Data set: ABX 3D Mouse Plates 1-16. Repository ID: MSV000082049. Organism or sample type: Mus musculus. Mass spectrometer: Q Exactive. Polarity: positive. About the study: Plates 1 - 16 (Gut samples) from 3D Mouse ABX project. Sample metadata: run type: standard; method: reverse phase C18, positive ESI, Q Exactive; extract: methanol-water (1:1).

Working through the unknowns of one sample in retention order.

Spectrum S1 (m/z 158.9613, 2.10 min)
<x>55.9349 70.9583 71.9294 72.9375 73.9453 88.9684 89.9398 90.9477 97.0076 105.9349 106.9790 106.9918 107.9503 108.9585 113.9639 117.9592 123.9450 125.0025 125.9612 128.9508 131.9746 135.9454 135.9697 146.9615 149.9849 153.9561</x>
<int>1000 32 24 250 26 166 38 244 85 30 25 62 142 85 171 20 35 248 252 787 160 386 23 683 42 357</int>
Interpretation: Reads as inorganic or metal-containing ion. Estimated probability 0.80.

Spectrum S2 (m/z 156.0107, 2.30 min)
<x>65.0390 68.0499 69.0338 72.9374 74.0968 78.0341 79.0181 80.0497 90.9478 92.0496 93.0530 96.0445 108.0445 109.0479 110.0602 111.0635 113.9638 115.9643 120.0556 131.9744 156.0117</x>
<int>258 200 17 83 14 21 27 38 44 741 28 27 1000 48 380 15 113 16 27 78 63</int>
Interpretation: Assigned ions: 108.0445 C6H6NO+, 92.0496 C6H6N+. Tentatively Sulfanilic acid, Nc1ccc(S(=O)(=O)O)cc1 (C6H7NO3S, [M+H-H2O]+). Estimated probability 0.65.
Ranked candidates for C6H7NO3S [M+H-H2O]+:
  Sulfanilic acid, Nc1ccc(S(=O)(=O)O)cc1 65%
  other 35%

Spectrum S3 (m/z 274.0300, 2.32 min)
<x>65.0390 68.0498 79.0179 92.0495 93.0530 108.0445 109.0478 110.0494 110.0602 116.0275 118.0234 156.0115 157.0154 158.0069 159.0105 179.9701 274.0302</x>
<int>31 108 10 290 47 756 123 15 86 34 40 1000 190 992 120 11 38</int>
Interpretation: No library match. No formula scored well.

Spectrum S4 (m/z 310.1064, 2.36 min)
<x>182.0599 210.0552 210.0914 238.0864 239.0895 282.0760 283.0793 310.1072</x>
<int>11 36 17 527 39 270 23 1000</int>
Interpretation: Main product ions: 282.0760 C16H12NO4+, 238.0864 C15H12NO2+, 210.0552 C13H8NO2+. Tentative composition C18H16NO4+. Estimated probability 0.58.

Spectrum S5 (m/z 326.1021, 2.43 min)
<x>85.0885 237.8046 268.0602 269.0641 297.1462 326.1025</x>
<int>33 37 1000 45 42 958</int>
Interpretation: Tentative composition C18H16NO5+. Estimated probability 0.61.

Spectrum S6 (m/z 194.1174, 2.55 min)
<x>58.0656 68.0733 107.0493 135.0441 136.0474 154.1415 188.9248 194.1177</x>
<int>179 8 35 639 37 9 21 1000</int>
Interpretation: Fragments: 135.0441 C8H7O2+, 107.0493 C7H7O+, 58.0656 C3H8N+. Tentatively (4-carboxyphenyl)methyl-trimethylazanium, C[N+](C)(C)Cc1ccc(C(=O)O)cc1 (C11H16NO2, [M]+). Estimated probability 0.58.
Ranked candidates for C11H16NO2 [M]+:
  (4-carboxyphenyl)methyl-trimethylazanium, C[N+](C)(C)Cc1ccc(C(=O)O)cc1 58%
  (3-carboxyphenyl)methyl-trimethylazanium, C[N+](C)(C)Cc1cccc(C(=O)O)c1 6%
  other 36%

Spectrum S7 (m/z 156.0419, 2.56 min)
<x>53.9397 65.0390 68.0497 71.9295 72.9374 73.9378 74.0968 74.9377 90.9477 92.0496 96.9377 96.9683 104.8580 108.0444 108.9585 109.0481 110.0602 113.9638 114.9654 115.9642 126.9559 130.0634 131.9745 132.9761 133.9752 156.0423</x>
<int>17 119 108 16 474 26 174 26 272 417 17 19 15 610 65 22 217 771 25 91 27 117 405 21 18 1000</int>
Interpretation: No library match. No formula scored well.

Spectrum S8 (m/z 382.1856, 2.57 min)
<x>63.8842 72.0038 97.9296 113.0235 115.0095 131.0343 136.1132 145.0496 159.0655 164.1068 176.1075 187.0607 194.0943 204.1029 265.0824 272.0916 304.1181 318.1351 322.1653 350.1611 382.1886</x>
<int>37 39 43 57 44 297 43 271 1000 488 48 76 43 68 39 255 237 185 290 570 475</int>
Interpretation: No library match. Ranked ion formulas (unconfirmed): C19H28NO7+ (78% of fragment height). If C19H28NO7+: main product ions: 350.1611 C18H24NO6+, 322.1653 C17H24NO5+, 164.1068 C10H14NO+, 159.0655 C7H11O4+, 145.0496 C6H9O4+, 131.0343 C5H7O4+. Neutral losses: C2H4O2 to 322.1653.

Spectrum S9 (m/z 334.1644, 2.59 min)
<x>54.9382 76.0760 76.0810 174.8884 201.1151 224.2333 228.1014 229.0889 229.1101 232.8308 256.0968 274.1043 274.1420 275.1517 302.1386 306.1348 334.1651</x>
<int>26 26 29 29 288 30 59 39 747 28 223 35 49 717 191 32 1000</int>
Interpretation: Fragment formulas: 306.1348 C16H20NO5+, 302.1386 C17H20NO4+, 256.0968 C15H14NO3+, 228.1014 C14H14NO2+. Tentative composition C18H24NO5+. Estimated probability 0.70.

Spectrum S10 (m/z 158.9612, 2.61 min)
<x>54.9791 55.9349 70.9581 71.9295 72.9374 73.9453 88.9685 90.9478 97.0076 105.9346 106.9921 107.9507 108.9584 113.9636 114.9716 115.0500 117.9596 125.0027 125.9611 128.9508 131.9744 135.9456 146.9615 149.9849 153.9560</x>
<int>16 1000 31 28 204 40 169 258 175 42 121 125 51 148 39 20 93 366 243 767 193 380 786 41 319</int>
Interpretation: Reads as inorganic or metal-containing ion. Estimated probability 0.80.

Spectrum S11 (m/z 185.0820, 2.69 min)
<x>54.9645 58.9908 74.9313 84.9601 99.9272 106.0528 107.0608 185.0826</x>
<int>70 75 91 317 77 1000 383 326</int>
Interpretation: C10H9N4+; most likely C10H8N4 as [M+H]+. No structure assigned. Estimated probability 0.71.
Ranked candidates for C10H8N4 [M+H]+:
  Glu-P-2, Nc1ccc2nc3ccccn3c2n1 15%
  other 85%

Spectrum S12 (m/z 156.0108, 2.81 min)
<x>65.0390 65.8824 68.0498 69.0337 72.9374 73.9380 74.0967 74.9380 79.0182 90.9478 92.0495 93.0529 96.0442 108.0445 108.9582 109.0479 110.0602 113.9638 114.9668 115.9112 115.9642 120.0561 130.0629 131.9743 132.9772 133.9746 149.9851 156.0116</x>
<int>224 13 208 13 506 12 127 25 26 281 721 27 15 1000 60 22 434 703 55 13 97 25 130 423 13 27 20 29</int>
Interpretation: Fragments: 108.0445 C6H6NO+, 92.0495 C6H6N+. C6H6NO2S+; most likely C6H5NO2S as [M+H]+. No structure assigned. Estimated probability 0.85.

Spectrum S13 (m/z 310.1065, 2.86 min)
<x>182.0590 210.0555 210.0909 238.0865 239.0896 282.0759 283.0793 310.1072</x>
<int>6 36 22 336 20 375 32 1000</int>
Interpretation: Fragment formulas: 282.0759 C16H12NO4+, 238.0865 C15H12NO2+. Tentative composition C18H16NO4+. Estimated probability 0.58.

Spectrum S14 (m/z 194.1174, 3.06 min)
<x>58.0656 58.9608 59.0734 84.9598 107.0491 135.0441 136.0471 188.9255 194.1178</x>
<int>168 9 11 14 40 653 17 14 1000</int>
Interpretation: Fragments: 135.0441 C8H7O2+, 107.0491 C7H7O+, 58.0656 C3H8N+. Tentatively (4-carboxyphenyl)methyl-trimethylazanium, C[N+](C)(C)Cc1ccc(C(=O)O)cc1 (C11H16NO2, [M]+). Estimated probability 0.58.
Ranked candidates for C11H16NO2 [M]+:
  (4-carboxyphenyl)methyl-trimethylazanium, C[N+](C)(C)Cc1ccc(C(=O)O)cc1 58%
  (3-carboxyphenyl)methyl-trimethylazanium, C[N+](C)(C)Cc1cccc(C(=O)O)c1 6%
  other 36%

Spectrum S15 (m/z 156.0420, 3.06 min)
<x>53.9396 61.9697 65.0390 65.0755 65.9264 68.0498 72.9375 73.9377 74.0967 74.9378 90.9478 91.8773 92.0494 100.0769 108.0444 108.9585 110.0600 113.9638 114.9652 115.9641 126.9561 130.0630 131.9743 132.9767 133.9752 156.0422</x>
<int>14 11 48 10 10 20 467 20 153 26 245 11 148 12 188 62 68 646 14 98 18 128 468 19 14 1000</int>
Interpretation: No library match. No formula scored well.

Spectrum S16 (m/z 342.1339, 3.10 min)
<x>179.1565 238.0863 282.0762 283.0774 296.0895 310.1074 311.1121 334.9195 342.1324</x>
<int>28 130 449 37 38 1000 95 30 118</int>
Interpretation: Fragments: 310.1074 C18H16NO4+, 282.0762 C16H12NO4+, 238.0863 C15H12NO2+. Tentative composition C19H20NO5+. Estimated probability 0.60.

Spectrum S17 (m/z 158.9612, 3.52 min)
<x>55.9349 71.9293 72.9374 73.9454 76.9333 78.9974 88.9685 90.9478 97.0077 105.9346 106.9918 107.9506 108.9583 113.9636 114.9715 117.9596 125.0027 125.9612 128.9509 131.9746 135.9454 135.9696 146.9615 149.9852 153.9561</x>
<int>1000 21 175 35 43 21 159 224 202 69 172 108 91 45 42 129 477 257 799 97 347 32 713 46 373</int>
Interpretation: Reads as inorganic or metal-containing ion. Estimated probability 0.80.

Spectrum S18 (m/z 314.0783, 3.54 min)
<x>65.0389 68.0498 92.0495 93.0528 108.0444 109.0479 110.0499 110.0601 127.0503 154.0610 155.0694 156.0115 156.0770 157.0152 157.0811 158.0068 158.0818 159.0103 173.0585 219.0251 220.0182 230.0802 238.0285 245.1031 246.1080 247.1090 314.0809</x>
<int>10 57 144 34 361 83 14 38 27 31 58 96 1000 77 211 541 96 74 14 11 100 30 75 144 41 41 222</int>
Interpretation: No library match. No formula scored well.

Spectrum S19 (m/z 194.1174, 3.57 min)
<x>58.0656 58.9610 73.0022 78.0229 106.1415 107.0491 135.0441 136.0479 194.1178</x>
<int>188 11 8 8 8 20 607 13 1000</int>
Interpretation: Fragments: 135.0441 C8H7O2+, 58.0656 C3H8N+. Tentatively (4-carboxyphenyl)methyl-trimethylazanium, C[N+](C)(C)Cc1ccc(C(=O)O)cc1 (C11H16NO2, [M]+). Estimated probability 0.58.
Ranked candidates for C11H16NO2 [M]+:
  (4-carboxyphenyl)methyl-trimethylazanium, C[N+](C)(C)Cc1ccc(C(=O)O)cc1 58%
  (3-carboxyphenyl)methyl-trimethylazanium, C[N+](C)(C)Cc1cccc(C(=O)O)c1 6%
  other 36%
